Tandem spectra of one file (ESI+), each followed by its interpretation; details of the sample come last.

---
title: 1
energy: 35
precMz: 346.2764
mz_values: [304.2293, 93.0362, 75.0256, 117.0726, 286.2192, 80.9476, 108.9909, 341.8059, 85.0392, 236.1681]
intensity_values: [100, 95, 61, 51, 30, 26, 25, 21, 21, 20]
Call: Mass differences fit C3H6 to 304.2293. Candidate ion formulas, none certain: C19H40NO2S+, score 0.14. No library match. tR 713 s.

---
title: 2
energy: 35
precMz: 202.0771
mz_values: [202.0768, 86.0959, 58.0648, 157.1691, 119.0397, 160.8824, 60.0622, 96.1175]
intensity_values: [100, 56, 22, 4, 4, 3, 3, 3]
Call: No formula scored well. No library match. The spectrum may be mixed. tR 713 s.

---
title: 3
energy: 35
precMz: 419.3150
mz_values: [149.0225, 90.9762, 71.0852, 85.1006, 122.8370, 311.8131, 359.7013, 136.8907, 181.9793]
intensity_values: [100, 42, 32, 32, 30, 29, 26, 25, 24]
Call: Best ion formula, uncertain: C26H43O4+. Some main peaks are unassigned, so the spectrum may be mixed. tR 712 s.

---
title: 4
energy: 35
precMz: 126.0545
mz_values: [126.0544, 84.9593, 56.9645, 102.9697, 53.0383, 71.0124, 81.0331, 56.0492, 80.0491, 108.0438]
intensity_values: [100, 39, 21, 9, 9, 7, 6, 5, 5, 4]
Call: Ion C6H8NO2+, likely [M+H]+ of C6H7NO2; structure open. tR 714 s.

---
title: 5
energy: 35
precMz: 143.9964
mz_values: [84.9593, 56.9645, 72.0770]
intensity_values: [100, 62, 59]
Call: Likely inorganic or metal-containing ion. This scan alone may not settle the call. (p = 0.78). tR 714 s.

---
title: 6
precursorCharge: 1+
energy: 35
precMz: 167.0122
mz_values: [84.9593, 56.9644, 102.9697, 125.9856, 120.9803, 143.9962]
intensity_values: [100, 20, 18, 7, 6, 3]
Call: Likely inorganic or metal-containing ion. (p = 0.80). tR 713 s.

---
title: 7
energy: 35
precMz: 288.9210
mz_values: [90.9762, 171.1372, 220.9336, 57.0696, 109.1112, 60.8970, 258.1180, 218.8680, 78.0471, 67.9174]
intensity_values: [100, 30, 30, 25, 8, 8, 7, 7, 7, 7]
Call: No formula scored well. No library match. tR 713 s.

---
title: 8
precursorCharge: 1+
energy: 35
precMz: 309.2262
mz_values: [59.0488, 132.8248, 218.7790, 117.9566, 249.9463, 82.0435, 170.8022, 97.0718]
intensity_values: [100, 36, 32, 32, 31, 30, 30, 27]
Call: Best ion formula, uncertain: C15H33O6+. This scan alone may not settle the call. Some main peaks are unassigned, so the spectrum may be mixed. tR 711 s.

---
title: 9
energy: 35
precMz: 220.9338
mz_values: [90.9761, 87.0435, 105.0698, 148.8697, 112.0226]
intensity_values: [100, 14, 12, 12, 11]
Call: No formula scored well. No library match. tR 712 s.

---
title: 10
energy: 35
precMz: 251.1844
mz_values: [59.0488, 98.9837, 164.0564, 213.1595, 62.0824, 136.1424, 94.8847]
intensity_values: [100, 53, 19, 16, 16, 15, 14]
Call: Ion formula C12H27O5+; adduct and structure open. This scan alone may not settle the call. Some main peaks are unassigned, so the spectrum may be mixed. tR 712 s.

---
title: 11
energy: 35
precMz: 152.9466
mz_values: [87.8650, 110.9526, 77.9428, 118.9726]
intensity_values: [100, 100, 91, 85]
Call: Likely inorganic or metal-containing ion. (p = 0.65). tR 712 s.

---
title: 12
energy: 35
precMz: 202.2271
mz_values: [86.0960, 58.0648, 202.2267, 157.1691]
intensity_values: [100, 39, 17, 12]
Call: [M+H]+ of C11H27N3; best candidate, uncertain: 2,6,10-Trimethyl-2,6,10-triazaundecane, CN(C)CCCN(C)CCCN(C)C. Likely class: Organonitrogen compounds. (p = 0.63). tR 712 s.
Chance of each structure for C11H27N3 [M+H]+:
  0.63 2,6,10-Trimethyl-2,6,10-triazaundecane, CN(C)CCCN(C)CCCN(C)C
  0.37 none of these
Peak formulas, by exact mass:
  58.0648: C3H8N+
  86.0960: C5H12N+
  157.1691: C9H21N2+ loss of C2H7N
  202.2267: C11H28N3+ precursor

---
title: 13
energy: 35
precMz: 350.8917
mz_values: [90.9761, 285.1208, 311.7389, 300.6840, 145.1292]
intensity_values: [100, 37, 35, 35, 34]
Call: Likely inorganic or metal-containing ion. (p = 0.65). tR 713 s.

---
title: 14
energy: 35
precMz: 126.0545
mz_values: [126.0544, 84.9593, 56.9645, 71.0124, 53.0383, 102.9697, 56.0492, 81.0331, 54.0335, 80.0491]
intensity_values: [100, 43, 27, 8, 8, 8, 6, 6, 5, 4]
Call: Ion C6H8NO2+, likely [M+H]+ of C6H7NO2; structure open. tR 711 s.

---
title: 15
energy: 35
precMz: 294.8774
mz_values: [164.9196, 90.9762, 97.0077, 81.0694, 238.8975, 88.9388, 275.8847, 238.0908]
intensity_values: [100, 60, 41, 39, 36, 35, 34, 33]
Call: Likely inorganic or metal-containing ion. (p = 0.65) The spectrum may be mixed. tR 712 s.

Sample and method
Species: Homo sapiens
Instrument: Obitrap ID-X Tribrid
Sample: time: 2-10 days (fresh, pre-placement); decomposition stage: Fresh; material: tibial bone; clinical group: deceased body donor; method: HILIC, positive ESI, metabolomics
Data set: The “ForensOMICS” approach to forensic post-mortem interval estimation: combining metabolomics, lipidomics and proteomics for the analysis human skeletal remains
